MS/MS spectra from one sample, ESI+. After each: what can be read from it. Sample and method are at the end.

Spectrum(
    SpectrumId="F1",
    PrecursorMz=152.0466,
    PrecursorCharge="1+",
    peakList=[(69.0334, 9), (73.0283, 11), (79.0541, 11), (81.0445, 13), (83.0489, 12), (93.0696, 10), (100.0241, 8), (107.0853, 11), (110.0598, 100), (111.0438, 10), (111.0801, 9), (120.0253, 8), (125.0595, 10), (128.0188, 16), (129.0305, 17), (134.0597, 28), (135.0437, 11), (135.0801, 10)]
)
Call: Fragments with one fitting formula: 111.0438 C6H7O2+, 83.0489 C5H7O+, 81.0445 C4H5N2+, 79.0541 C6H7+, 73.0283 C3H5O2+, 69.0334 C4H5O+. No confident formula. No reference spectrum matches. Retention 19 s.

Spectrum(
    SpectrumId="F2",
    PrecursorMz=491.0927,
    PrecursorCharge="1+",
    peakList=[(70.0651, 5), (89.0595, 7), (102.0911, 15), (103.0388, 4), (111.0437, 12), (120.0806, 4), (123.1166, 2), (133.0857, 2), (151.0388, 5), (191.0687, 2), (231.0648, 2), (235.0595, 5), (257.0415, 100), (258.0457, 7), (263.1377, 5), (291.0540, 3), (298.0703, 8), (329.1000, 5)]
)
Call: Fragments with one fitting formula: 111.0437 C6H7O2+, 102.0911 C5H12NO+, 89.0595 C4H9O2+, 70.0651 C4H8N+. Formula candidates: C22H23N2O7S2+ (97% of fragment height). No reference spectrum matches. Retention 181 s.

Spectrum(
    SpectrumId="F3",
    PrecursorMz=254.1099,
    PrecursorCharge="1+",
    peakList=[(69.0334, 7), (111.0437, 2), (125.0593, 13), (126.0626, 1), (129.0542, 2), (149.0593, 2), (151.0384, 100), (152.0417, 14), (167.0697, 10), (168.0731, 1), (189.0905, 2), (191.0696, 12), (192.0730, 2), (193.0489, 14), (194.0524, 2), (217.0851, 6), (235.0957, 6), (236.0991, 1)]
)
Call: Ion C13H17O5+, likely [M+H]+ of C13H16O5; structure open. What was isolated is the M+1 isotope of that ion. Retention 195 s.

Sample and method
Organism: Alternaria
Mass spectrometer: Q Exactive
Sample: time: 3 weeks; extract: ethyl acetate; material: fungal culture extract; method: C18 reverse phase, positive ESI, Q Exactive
Dataset: Chemical and Genetic Fungal Diversity
